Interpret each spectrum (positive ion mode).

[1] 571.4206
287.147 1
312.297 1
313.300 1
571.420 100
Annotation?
Composition C30H60NaO8+; not identified further. Another ion of the same compound would help confirm this. RT 650 s.

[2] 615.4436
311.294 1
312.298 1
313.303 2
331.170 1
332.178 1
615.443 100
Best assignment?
Composition C32H64NaO9+; not identified further. Another ion of the same compound would help confirm this. RT 650 s.

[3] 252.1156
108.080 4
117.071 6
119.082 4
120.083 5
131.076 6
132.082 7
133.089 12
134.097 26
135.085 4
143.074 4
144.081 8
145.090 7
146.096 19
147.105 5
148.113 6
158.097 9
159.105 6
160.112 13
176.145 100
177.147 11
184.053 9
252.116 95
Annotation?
Low-mass fragments fit 160.112 C11H14N+. Formula candidates: C12H18N3OS+ (92% of fragment height). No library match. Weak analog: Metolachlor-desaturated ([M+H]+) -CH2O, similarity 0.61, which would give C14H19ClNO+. RT 853 s.

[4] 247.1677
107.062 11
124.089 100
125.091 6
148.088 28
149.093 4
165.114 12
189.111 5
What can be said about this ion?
Best ion formula, uncertain: C12H19N6+. Estimated probability 0.74. RT 856 s.
Peak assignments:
  107.062 C6H7N2+
  124.089 C6H10N3+
  148.088 C8H10N3+ (loss of C4H9N3)
  165.114 C8H13N4+ (loss of C4H6N2)
  189.111 C10H13N4+ (loss of C2H6N2)

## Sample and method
Study organism: Homo sapiens
Acquired on: maXis
Preparation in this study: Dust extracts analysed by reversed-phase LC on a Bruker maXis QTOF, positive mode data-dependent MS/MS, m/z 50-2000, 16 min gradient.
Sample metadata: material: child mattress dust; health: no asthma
Study: Mattress Dust
Tags: asthma
Repository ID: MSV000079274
